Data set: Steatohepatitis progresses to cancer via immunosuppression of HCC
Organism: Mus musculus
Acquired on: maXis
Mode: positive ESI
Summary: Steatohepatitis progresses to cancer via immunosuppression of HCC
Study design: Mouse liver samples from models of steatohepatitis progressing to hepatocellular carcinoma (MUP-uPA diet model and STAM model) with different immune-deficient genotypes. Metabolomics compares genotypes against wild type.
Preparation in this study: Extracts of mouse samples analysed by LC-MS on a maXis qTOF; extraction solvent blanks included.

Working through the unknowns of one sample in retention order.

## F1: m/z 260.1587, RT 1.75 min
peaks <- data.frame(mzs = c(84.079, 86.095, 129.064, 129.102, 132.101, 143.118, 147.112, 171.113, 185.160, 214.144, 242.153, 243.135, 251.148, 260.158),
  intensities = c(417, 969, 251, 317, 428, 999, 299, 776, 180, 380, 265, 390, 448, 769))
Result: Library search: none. Formula: undetermined. Fragments with one fitting formula: 147.112 C6H15N2O2+, 143.118 C7H15N2O+, 129.102 C6H13N2O+.

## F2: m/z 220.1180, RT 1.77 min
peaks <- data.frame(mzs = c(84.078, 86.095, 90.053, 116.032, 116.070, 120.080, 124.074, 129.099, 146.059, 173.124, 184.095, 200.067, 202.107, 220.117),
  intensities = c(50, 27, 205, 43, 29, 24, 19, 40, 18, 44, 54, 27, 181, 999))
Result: Ion formula C9H18NO5+; adduct and structure open.

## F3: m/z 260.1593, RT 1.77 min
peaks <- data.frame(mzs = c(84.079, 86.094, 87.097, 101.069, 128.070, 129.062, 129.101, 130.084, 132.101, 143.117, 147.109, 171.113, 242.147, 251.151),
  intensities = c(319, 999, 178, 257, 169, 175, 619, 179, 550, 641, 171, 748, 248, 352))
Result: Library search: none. Formula: undetermined. Losses from the precursor: H2O to 242.147. Fragments with one fitting formula: 128.070 C6H10NO2+.

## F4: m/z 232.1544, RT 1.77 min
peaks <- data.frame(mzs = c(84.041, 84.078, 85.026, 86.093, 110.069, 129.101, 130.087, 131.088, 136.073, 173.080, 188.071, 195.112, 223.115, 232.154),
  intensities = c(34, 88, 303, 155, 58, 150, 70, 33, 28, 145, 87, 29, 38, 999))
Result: Best ion formula, uncertain: C11H22NO4+.

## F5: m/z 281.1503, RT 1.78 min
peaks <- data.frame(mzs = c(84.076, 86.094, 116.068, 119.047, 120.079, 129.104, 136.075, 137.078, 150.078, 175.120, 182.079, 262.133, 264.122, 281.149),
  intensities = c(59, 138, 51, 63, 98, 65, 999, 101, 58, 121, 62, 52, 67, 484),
  assignment = c(NA, NA, NA, NA, NA, NA, "C8H10NO+", NA, NA, NA, "C9H12NO3+ (C5H9NO lost)", NA, "C14H18NO4+ (NH3 lost)", "precursor"))
Result: Likely Tyrosyl-Valine, CC(C)C(NC(=O)C(N)Cc1ccc(O)cc1)C(=O)O or a close isomer (C14H20N2O4, [M+H]+). Likely class: Carboxylic acids and derivatives. This scan alone may not settle the call.
Possible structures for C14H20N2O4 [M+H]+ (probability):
Tyrosyl-Valine, CC(C)C(NC(=O)C(N)Cc1ccc(O)cc1)C(=O)O: 39%
CCCC(NC(=O)C(N)Cc1ccc(O)cc1)C(=O)O (in silico): 4%
something else: 57%

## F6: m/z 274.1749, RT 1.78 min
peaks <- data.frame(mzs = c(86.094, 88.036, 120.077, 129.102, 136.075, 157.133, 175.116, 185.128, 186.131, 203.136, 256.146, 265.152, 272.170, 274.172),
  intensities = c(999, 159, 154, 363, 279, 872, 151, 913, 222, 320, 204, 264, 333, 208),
  assignment = c(NA, NA, "C3H10N3O2+", "C6H13N2O+", "C8H10NO+", "C8H17N2O+", NA, "C9H17N2O2+ (C3H7NO2 lost)", NA, NA, NA, NA, NA, NA))
Result: C12H24N3O4+; most likely C12H23N3O4 as [M+H]+. No structure assigned.

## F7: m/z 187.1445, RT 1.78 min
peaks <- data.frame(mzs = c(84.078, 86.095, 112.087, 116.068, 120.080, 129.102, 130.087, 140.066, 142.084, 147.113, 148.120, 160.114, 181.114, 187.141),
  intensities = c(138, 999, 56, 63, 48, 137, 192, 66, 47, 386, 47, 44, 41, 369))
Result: Ion formula C9H19N2O2+; adduct and structure open. This scan alone may not settle the call. Some main peaks are unassigned, so the spectrum may be mixed.

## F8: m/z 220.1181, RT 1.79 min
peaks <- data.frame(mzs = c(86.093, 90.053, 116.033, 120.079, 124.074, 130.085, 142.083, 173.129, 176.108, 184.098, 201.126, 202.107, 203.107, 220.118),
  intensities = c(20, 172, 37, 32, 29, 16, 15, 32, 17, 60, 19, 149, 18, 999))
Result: Ion formula C9H18NO5+; adduct and structure open. This scan alone may not settle the call.

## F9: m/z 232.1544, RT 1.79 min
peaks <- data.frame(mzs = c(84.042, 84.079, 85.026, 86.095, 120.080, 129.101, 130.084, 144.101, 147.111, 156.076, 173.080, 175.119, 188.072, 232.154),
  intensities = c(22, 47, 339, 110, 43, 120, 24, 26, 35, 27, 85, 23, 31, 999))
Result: Ion formula C11H22NO4+; adduct and structure open.

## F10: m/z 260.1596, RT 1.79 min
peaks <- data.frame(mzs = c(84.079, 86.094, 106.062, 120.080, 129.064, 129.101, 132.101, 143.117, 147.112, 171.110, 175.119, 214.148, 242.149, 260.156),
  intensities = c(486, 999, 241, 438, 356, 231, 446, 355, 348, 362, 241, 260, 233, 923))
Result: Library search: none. Formula: undetermined. Fragments with one fitting formula: 147.112 C6H15N2O2+, 143.117 C7H15N2O+, 132.101 C6H14NO2+, 120.080 C8H10N+. Commonly read as 120.080 (phenylalanine immonium), though other structures fit.

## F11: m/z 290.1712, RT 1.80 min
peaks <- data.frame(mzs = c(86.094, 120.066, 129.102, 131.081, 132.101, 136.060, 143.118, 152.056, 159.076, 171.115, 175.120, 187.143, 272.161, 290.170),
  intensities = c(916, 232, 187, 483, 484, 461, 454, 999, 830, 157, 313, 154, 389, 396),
  assignment = c(NA, NA, "C6H13N2O+", "C5H11N2O2+", "C6H14NO2+", "C4H10NO4+", "C7H15N2O+", NA, "C6H11N2O3+", NA, NA, "C9H19N2O2+", NA, "precursor"))
Result: C12H24N3O5+; most likely C12H23N3O5 as [M+H]+. No structure assigned.
Possible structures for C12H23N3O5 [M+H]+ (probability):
Thr-Gly-Ile, CCC(C)C(NC(=O)CNC(=O)C(N)C(C)O)C(=O)O: 21%
Leu-Gly-Thr, CC(C)CC(N)C(=O)NCC(=O)NC(C(=O)O)C(C)O: 8%
Ala-Ser-Ile, CCC(C)C(NC(=O)C(CO)NC(=O)C(C)N)C(=O)O: 5%
Ile-Gly-Thr, CCC(C)C(N)C(=O)NCC(=O)NC(C(=O)O)C(C)O: 5%
something else: 61%

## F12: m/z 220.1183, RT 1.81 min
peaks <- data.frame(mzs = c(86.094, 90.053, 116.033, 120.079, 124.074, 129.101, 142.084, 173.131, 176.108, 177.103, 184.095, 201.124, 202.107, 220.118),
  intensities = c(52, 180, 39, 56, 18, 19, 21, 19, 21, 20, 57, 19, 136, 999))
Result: Ion formula C9H18NO5+; adduct and structure open. This scan alone may not settle the call.

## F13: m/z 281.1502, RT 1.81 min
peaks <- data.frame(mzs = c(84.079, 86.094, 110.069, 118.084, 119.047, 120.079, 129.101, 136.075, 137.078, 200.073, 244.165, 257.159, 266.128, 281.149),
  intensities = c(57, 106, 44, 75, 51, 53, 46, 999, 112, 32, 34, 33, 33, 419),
  assignment = c(NA, NA, NA, NA, NA, NA, NA, "C8H10NO+", NA, NA, NA, NA, NA, "precursor"))
Result: [M+H]+ of C14H20N2O4; a weak lead is Tyrosyl-Valine, CC(C)C(NC(=O)C(N)Cc1ccc(O)cc1)C(=O)O or something close to it. Likely class: Carboxylic acids and derivatives. This scan alone may not settle the call.
Possible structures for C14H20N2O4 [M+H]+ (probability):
Tyrosyl-Valine, CC(C)C(NC(=O)C(N)Cc1ccc(O)cc1)C(=O)O: 37%
something else: 63%

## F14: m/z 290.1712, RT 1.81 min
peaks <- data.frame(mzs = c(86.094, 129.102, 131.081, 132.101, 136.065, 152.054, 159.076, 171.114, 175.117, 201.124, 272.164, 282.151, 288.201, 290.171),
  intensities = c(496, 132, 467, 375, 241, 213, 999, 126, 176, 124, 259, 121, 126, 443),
  assignment = c(NA, "C6H13N2O+", "C5H11N2O2+", "C6H14NO2+", NA, "C4H10NO5+", "C6H11N2O3+", NA, NA, NA, NA, NA, NA, "precursor"))
Result: Best ion formula, uncertain: C12H24N3O5+.

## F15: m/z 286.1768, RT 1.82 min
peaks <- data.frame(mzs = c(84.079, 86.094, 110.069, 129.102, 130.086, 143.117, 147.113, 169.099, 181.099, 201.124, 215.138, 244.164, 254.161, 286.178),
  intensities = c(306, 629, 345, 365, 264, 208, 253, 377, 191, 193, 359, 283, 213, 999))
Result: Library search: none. Formula: undetermined. Losses from the precursor: C2H2O to 244.164. Fragments with one fitting formula: 143.117 C7H15N2O+, 130.086 C6H12NO2+, 129.102 C6H13N2O+.

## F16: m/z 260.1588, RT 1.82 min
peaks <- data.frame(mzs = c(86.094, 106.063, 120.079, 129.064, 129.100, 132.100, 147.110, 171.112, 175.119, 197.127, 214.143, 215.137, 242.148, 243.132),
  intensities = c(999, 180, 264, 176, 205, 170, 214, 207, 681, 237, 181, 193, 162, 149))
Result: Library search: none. Formula: undetermined. Losses from the precursor: NH3 to 243.132, H2O to 242.148, CH3NO to 215.137. Fragments with one fitting formula: 171.112 C8H15N2O2+.

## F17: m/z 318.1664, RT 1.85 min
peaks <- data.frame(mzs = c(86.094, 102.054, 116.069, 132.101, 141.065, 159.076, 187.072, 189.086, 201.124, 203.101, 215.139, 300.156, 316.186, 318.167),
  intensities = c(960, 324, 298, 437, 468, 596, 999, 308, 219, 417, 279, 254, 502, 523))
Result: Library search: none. Formula: undetermined. Fragments with one fitting formula: 159.076 C6H11N2O3+, 141.065 C6H9N2O2+, 132.101 C6H14NO2+.

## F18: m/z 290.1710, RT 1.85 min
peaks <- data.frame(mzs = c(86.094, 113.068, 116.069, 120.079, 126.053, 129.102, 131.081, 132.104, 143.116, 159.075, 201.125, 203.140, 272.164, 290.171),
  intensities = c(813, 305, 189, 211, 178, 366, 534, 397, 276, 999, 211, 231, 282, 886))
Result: Ion formula C12H24N3O5+; adduct and structure open.

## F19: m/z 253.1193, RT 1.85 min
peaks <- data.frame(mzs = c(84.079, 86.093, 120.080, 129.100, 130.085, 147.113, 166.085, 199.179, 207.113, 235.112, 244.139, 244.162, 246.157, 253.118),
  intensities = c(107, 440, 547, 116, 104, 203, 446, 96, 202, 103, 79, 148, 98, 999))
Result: Best ion formula, uncertain: C12H17N2O4+. This scan alone may not settle the call.

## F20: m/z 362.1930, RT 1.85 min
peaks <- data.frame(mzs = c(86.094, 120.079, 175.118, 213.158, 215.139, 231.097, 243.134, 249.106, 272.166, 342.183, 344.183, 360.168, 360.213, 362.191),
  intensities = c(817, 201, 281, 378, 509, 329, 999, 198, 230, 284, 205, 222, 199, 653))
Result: Best ion formula, uncertain: C15H28N3O7+. This scan alone may not settle the call.

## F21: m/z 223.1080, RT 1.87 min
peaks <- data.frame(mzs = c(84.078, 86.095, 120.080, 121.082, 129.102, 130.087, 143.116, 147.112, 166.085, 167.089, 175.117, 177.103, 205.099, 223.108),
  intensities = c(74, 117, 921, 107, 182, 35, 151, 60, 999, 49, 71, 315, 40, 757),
  assignment = c(NA, NA, "C8H10N+", NA, NA, NA, NA, NA, "C9H12NO2+ (C2H3NO lost)", NA, NA, NA, NA, "precursor"))
Result: Likely Glycyl-phenylalanine, NCC(=O)NC(Cc1ccccc1)C(=O)O or a close isomer (C11H14N2O3, [M+H]+). Likely class: Carboxylic acids and derivatives. This scan alone may not settle the call.
Possible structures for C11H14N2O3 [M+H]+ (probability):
Glycyl-phenylalanine, NCC(=O)NC(Cc1ccccc1)C(=O)O: 84%
something else: 16%

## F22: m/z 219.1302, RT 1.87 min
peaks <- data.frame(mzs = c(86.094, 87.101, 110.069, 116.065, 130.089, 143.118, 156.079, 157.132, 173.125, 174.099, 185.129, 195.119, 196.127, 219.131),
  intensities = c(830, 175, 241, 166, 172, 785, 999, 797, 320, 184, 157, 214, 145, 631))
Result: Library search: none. Formula: undetermined. Losses from the precursor: CH2O2 to 173.125.

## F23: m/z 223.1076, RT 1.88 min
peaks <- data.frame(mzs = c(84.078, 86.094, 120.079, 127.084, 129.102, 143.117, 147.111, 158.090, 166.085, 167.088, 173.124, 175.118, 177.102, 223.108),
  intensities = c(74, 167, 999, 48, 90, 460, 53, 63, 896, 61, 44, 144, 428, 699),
  assignment = c(NA, NA, "C8H10N+", NA, NA, NA, NA, NA, "C9H12NO2+ (C2H3NO lost)", NA, NA, NA, "C10H13N2O+ (CH2O2 lost)", "precursor"))
Result: [M+H]+ of C11H14N2O3; a weak lead is Glycyl-phenylalanine, NCC(=O)NC(Cc1ccccc1)C(=O)O or something close to it. Likely class: Carboxylic acids and derivatives. This scan alone may not settle the call.
Possible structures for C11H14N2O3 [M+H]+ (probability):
Glycyl-phenylalanine, NCC(=O)NC(Cc1ccccc1)C(=O)O: 54%
something else: 46%

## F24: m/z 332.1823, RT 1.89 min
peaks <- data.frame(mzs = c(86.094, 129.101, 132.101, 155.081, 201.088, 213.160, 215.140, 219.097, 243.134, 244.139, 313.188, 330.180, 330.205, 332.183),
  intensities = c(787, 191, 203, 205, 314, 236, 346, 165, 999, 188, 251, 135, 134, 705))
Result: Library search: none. Formula: undetermined. Losses from the precursor: C8H13NO5 to 129.101. Fragments with one fitting formula: 155.081 C7H11N2O2+.

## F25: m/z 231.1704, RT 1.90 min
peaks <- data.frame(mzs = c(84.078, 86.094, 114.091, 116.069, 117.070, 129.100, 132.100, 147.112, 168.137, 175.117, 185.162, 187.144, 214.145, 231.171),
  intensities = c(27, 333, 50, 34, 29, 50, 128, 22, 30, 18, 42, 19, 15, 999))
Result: Ion formula C11H23N2O3+; adduct and structure open. This scan alone may not settle the call.

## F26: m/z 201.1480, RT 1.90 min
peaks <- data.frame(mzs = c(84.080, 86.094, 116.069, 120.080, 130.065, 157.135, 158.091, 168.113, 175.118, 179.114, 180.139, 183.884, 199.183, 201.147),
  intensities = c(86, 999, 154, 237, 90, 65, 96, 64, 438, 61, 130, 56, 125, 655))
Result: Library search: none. Formula: undetermined.

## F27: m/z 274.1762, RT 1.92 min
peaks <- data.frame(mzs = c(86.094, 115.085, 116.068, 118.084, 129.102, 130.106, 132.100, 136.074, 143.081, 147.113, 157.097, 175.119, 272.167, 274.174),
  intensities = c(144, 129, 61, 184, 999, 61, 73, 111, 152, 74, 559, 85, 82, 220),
  assignment = c(NA, "C5H11N2O+", NA, NA, "C6H13N2O+", NA, NA, "C8H10NO+", "C6H11N2O2+", "C6H15N2O2+", "C7H13N2O2+", NA, NA, NA))
Result: C12H24N3O4+; most likely C12H23N3O4 as [M+H]+. No structure assigned. This scan alone may not settle the call.
Possible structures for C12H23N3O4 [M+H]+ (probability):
Ala-Ala-Leu, CC(C)CC(NC(=O)C(C)NC(=O)C(C)N)C(=O)O: 25%
Ala-Ala-Ile, CCC(C)C(NC(=O)C(C)NC(=O)C(C)N)C(=O)O: 6%
something else: 69%

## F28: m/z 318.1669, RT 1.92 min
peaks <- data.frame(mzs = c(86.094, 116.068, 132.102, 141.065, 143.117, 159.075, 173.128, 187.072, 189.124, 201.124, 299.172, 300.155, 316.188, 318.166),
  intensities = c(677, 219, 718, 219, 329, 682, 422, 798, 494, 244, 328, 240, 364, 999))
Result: Ion formula C13H24N3O6+; adduct and structure open. This scan alone may not settle the call.

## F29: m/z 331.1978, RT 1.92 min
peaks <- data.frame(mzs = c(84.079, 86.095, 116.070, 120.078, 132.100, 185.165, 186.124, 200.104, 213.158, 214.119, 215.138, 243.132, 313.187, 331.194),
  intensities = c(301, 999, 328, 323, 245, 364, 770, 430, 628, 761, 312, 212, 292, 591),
  assignment = c(NA, NA, "C5H10NO2+", NA, NA, "C10H21N2O+", NA, NA, "C11H21N2O2+", NA, "C10H19N2O3+", "C11H19N2O4+ (C3H8N2O lost)", "C14H25N4O4+ (H2O lost)", "precursor"))
Result: C14H27N4O5+; most likely C14H26N4O5 as [M+H]+. No structure assigned.
